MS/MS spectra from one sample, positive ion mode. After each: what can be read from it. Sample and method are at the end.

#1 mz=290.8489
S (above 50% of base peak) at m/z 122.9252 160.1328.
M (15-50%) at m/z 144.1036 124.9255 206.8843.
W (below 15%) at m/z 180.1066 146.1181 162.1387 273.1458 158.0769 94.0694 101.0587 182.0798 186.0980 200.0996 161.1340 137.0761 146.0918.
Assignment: No formula scored well. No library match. RT 0.3 min.

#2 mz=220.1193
S (above 50% of base peak) at m/z 148.0622 [C6H6N5+ (loss of C4H8O)].
M (15-50%) at m/z 220.1191 [precursor].
W (below 15%) at m/z 119.0368 [C7H5NO+•] 160.0614 [C7H6N5+ (loss of C3H8O)] 136.0628 [C7H8N2O+•] 149.0655 202.1087 [C10H12N5+ (loss of H2O)] 162.0780 [C7H8N5+ (loss of C3H6O)] 121.0497 [C5H5N4+ (loss of C5H9NO)] 185.0812 [C10H9N4+ (loss of H2O + NH3)] 187.0851 173.0840 137.0427 159.0670.
Assignment: Tentatively Zeatin, CC(=CCNc1nc[nH]c2ncnc1-2)CO (C10H13N5O, [M+H]+). Class: Imidazopyrimidines. (p = 0.58). RT 0.4 min.
Possible structures for C10H13N5O [M+H]+ (probability): Zeatin, CC(=CCNc1nc[nH]c2ncnc1-2)CO: 0.58; 3-ethyl-1-(7H-purin-6-yl)azetidin-3-ol, CCC1(O)CN(c2ncnc3nc[nH]c23)C1: 0.09; none of these: 0.33

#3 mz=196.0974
S (above 50% of base peak) at m/z 96.0452 [C5H6NO+].
M (15-50%) at m/z 196.0960 [precursor] 133.0758.
W (below 15%) at m/z 148.0769 194.1189 97.0484 101.0596 [C5H9O2+ (loss of C5H5NO)] 108.0782 134.0594 [C8H8NO+ (loss of C2H6O2)] 136.0781 123.0918 106.0667 152.0750 150.0914 [C9H12NO+ (loss of CH2O2)] 135.0921 179.0750 103.0540 [C8H7+ (loss of C2H7NO3)] 194.0785.
Assignment: Ion C10H14NO3+, likely [M+H]+ of C10H13NO3; structure open. This scan alone may not settle the call. (p = 0.81). RT 0.4 min.

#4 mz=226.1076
S (above 50% of base peak) at m/z 108.0448 [C6H6NO+].
M (15-50%) at m/z 178.0884.
W (below 15%) at m/z 226.1060 [precursor] 224.1289 124.0761 [C7H10NO+] 135.0927 109.0491 151.1229 136.0982 150.0912 [C9H12NO+ (loss of C2H4O3)] 149.0714 101.0629 208.0953 [C11H14NO3+ (loss of H2O)] 137.1064 151.0836 224.0905 164.1069 [C10H14NO+ (loss of CH2O3)] 178.1160.
Assignment: Ion C11H16NO4+, likely [M+H]+ of C11H15NO4; structure open. This scan alone may not settle the call. (p = 0.78). RT 0.4 min.
Possible structures for C11H15NO4 [M+H]+ (probability): CCOc1ccc(NC(=O)C(O)CO)cc1 (in silico): 0.10; N-[4-(2,3-dihydroxypropoxy)phenyl]acetamide, CC(=O)Nc1ccc(OCC(O)CO)cc1: 0.05; CC(O)C(=O)Nc1ccc(OCCO)cc1 (in silico): 0.03; none of these: 0.82

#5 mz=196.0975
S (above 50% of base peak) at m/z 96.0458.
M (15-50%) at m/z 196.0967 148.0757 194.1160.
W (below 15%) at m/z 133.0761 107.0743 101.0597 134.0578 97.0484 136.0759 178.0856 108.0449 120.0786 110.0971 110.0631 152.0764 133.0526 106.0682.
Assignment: Tentative composition C10H14NO3+. This scan alone may not settle the call. RT 0.4 min.

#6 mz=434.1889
S (above 50% of base peak) at m/z 434.1865 [precursor].
M (15-50%) at m/z 169.0969 [C8H13N2O2+] 201.0692 392.1755 [C15H30N5O3S2+ (loss of C2H2O)] 306.1267 [C15H20N3O2S+].
W (below 15%) at m/z 257.1961 [C12H25N4O2+] 127.0885 323.1568 [C12H27N4O2S2+] 416.1757 [C17H30N5O3S2+ (loss of H2O)] 374.1638 389.1598 159.0601 336.1422 240.1716 272.1418 [C12H22N3O2S+] 281.1433 [C13H21N4OS+] 183.1126 [C9H15N2O2+] 202.0716.
Assignment: Ion C17H32N5O4S2+, likely [M+H]+ of C17H31N5O4S2; structure open. This scan alone may not settle the call. (p = 0.81). RT 0.5 min.

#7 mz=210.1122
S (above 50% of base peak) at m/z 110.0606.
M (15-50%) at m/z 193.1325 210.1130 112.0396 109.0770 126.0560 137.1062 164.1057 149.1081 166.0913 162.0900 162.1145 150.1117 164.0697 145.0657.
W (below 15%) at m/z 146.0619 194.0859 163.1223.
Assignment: Ion C11H16NO3+, likely [M+H]+ of C11H15NO3; structure open. RT 0.5 min.

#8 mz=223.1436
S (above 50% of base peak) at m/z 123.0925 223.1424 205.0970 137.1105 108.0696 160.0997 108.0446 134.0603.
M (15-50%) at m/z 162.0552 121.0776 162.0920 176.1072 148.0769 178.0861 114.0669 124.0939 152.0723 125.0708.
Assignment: Tentative composition C12H19N2O2+. This scan alone may not settle the call. RT 0.5 min.

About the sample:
Species: Homo sapiens
Acquired on: maXis
Sample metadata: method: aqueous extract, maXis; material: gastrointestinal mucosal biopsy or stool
Project: Human dataset
